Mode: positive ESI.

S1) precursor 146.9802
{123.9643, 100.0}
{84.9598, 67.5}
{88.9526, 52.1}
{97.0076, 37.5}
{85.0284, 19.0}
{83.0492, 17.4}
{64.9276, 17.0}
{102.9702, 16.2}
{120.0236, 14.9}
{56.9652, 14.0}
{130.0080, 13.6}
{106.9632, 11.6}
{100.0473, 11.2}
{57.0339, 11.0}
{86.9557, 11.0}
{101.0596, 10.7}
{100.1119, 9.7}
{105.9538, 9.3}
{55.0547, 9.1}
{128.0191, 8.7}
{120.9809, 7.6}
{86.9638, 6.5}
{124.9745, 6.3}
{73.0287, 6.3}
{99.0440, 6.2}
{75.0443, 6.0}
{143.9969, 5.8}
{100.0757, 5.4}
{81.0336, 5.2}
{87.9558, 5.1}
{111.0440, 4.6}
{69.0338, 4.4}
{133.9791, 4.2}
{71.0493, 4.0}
No formula scored well. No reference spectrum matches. tR 0.7 min.

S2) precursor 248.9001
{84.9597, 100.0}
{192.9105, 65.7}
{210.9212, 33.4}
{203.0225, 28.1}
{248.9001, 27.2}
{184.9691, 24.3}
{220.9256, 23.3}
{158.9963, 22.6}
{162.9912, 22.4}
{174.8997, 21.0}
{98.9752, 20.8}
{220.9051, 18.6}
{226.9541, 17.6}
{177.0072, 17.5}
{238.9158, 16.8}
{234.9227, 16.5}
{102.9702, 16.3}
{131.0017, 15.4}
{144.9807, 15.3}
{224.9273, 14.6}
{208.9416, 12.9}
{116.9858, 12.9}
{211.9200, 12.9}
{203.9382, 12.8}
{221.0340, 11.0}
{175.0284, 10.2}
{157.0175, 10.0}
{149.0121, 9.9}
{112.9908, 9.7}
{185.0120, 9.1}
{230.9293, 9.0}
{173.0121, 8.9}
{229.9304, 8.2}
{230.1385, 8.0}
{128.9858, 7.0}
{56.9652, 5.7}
Reads as inorganic or metal-containing ion. tR 0.7 min.

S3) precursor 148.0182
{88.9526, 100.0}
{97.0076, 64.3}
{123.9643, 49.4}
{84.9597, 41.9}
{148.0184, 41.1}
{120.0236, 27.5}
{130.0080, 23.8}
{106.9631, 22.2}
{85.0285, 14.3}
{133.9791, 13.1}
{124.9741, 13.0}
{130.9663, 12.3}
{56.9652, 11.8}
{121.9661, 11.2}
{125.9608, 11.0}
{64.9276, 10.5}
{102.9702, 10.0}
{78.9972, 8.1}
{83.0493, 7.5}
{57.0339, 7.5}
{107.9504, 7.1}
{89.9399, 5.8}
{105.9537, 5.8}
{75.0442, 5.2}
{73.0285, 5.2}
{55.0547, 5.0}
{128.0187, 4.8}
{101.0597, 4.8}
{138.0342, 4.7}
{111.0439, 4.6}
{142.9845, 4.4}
Losses from the precursor: H2O to 130.0080, CO to 120.0236. Low-mass fragments fit 85.0285 C4H5O2+, 83.0493 C5H7O+, 75.0442 C3H7O2+, 73.0285 C3H5O2+, 57.0339 C3H5O+, 55.0547 C4H7+. No formula scored well. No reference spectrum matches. tR 0.8 min.

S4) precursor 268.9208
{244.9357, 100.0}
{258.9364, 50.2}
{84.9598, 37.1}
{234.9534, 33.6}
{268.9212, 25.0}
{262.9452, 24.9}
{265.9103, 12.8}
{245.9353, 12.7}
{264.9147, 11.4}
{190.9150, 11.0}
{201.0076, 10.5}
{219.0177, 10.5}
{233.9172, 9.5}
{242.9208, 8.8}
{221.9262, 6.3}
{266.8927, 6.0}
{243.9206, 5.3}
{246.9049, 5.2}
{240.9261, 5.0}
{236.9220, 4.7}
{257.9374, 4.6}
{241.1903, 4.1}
Reads as inorganic or metal-containing ion. tR 0.7 min.

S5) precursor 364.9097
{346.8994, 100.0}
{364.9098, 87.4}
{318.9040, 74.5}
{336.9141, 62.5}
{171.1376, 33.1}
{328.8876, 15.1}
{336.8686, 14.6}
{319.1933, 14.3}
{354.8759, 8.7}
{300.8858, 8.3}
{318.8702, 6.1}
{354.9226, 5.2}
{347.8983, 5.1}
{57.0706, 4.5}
Reads as inorganic or metal-containing ion. tR 0.7 min.

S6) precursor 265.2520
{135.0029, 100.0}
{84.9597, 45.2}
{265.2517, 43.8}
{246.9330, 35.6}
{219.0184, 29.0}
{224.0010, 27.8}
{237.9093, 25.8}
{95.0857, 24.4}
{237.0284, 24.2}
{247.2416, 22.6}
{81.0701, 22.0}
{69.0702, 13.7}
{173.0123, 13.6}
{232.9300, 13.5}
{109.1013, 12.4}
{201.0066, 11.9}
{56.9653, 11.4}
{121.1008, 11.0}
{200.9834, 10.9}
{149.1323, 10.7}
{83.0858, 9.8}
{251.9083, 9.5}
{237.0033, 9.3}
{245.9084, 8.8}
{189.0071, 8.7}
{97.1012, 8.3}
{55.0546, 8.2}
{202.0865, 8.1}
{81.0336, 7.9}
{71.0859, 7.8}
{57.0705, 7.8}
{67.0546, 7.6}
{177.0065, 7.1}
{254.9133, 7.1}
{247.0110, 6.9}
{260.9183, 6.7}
Ion formula C18H33O+; adduct and structure open. A better scan would help confirm this. Some main peaks are unassigned, so the spectrum may be mixed. tR 0.7 min.

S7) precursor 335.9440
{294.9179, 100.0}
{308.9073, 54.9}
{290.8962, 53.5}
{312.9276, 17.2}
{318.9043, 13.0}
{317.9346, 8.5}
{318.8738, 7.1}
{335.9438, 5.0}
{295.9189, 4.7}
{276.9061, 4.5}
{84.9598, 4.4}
Reads as inorganic or metal-containing ion. tR 0.8 min.

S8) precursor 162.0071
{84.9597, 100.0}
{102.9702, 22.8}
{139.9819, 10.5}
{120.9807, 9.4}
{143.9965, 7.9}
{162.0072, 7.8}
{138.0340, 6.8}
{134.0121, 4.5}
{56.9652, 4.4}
Reads as metal adduct ion. tR 0.8 min.

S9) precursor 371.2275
{89.0597, 100.0} (C4H9O2+)
{133.0859, 56.1} (C6H13O3+)
{177.1124, 11.0} (C8H17O4+)
{352.8719, 7.4}
{73.0286, 6.8} (C3H5O2+)
{330.9195, 6.6}
{87.0443, 4.5} (C4H7O2+)
{327.2018, 4.4} (C14H31O8+ loss of C2H4O)
{95.0856, 4.3} (C7H11+)
{368.8889, 4.1}
Likely Octaethylene glycol, OCCOCCOCCOCCOCCOCCOCCOCCO (C16H34O9, [M+H]+). Likely class: Organooxygen compounds. tR 0.7 min.
Structure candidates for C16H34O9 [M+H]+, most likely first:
  Octaethylene glycol, OCCOCCOCCOCCOCCOCCOCCOCCO, p=0.90
  something else, p=0.10

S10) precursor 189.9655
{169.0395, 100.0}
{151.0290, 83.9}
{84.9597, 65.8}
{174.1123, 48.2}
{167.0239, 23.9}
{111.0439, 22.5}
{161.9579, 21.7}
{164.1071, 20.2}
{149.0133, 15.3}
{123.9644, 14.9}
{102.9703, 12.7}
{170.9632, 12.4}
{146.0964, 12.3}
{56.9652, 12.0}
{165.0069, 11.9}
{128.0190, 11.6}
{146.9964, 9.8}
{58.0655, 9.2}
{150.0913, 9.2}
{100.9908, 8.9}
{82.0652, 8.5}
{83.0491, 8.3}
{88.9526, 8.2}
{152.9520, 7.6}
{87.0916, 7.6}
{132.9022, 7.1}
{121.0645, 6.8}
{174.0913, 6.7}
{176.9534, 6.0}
Reads as inorganic or metal-containing ion. A better scan would help confirm this. tR 0.8 min.

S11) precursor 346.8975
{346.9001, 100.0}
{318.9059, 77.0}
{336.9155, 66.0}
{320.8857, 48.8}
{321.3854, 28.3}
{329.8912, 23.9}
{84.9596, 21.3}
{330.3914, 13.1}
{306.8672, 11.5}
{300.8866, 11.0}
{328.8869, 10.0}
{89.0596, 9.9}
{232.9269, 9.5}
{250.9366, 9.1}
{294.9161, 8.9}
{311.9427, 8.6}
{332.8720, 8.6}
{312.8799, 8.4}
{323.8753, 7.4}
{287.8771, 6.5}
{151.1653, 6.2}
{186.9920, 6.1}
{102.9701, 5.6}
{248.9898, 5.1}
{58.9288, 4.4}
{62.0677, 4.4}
Reads as inorganic or metal-containing ion. tR 0.8 min.

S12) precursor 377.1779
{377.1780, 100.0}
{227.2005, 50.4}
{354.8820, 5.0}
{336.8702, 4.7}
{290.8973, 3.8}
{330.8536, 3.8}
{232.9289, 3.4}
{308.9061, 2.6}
Ion formula probably C15H30NaO9+. Another ion of the same compound would help confirm this. tR 0.8 min.

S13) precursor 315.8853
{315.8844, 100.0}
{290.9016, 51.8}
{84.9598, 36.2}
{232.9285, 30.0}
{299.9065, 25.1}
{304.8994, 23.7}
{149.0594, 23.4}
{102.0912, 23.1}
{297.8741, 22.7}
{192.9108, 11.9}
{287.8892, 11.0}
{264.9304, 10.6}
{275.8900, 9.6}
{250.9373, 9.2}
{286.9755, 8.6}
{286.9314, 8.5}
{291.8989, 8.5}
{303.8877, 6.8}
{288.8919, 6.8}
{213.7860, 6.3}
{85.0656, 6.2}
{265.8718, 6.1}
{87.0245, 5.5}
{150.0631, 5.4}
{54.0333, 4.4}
Reads as inorganic or metal-containing ion. tR 0.8 min.

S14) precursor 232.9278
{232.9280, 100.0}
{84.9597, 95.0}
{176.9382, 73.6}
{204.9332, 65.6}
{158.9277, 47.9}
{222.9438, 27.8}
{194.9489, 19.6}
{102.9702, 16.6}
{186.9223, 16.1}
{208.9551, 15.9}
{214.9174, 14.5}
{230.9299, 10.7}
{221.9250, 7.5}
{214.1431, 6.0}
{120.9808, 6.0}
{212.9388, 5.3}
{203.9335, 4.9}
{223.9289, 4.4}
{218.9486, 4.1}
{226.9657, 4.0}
Reads as inorganic or metal-containing ion. tR 0.7 min.

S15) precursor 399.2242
{73.0286, 100.0} (C3H5O2+)
{89.0597, 96.9} (C4H9O2+)
{133.0856, 45.2} (C6H13O3+)
{57.0702, 29.9} (C4H9+)
{129.0545, 20.4} (C6H9O3+)
{147.0656, 15.5} (C6H11O4+)
{330.8535, 11.7}
{380.8651, 11.4}
{71.0858, 10.1} (C5H11+)
{341.8685, 9.3}
{380.9092, 9.1}
{101.0961, 7.6} (C6H13O+)
{320.8944, 7.3}
{342.8610, 6.3}
{55.0547, 6.2} (C4H7+)
{101.0595, 6.2} (C5H9O2+)
{347.8547, 6.0}
{348.8660, 5.9}
{250.9393, 5.8}
{199.0720, 5.6}
{85.1012, 5.5} (C6H13+)
Ion formula probably C17H35O10+. tR 0.8 min.
Structure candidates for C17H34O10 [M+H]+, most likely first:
  O=C(O)CCOCCOCCOCCOCCOCCOCCOCCO, p=0.36
  something else, p=0.64

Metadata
Instrument: Q Exactive
Study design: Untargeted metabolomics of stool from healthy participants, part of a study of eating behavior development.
Run type: blank
Method: C18 RP-UHPLC, Q Exactive, positive mode
Study: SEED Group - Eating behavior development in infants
